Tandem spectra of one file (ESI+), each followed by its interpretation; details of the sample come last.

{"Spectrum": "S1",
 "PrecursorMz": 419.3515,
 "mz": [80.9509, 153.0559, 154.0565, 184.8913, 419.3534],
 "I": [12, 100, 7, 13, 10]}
C27H47O3+; most likely C27H46O3 as [M+H]+. No structure assigned. This scan alone may not settle the call. RT = 9.8 min.
Possible structures for C27H46O3 [M+H]+ (probability): CCCCCCCCCCCCCCCCCCCCC1=CC(=O)C=C(OC)C1=O (in silico) (7%); COc1c(O)cc(O)cc1CCC(C)CCCC(C)CCCC(C)CCC=C(C)C (3%); not listed (90%)

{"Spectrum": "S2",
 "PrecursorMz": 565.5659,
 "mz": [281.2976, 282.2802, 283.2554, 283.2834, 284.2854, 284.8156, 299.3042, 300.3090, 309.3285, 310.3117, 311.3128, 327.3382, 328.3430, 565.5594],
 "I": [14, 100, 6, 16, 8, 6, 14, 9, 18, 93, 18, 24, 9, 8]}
Likely N-[2-(hexadecanoylamino)ethyl]octadecanamide, CCCCCCCCCCCCCCCCCC(=O)NCCNC(=O)CCCCCCCCCCCCCCC or a close isomer (C36H72N2O2, [M+H]+). RT = 9.9 min.
Possible structures for C36H72N2O2 [M+H]+ (probability): N-[2-(hexadecanoylamino)ethyl]octadecanamide, CCCCCCCCCCCCCCCCCC(=O)NCCNC(=O)CCCCCCCCCCCCCCC (73%); not listed (27%)

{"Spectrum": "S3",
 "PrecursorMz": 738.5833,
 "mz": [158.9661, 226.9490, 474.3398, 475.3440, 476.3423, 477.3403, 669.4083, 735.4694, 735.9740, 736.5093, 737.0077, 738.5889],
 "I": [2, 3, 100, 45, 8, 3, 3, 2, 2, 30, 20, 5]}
Tentative formulas, best first: C50H76NO3+ 0.09. RT = 11.7 min

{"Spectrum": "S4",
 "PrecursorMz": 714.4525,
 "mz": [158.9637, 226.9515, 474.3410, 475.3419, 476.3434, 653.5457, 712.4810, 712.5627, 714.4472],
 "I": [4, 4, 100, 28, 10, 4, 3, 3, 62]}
Tentative formulas, best first: C36H69NNaO9S+ 0.08. RT = 11.8 min

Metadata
Organism or sample type: Homo sapiens
Acquired on: maXis
Study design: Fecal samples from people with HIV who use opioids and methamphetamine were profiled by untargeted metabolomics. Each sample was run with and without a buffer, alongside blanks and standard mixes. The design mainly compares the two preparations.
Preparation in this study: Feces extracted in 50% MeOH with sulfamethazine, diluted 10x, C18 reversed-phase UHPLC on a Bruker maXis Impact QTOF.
This injection: method: C18 RP-UHPLC, Bruker maXis Impact; extract: 50% methanol; material: feces; treatment: with buffer; clinical group: HIV infection with opioid and methamphetamine addiction
Dataset: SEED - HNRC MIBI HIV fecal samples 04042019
Keywords: CMI, SEED, HIV, fecal, Human
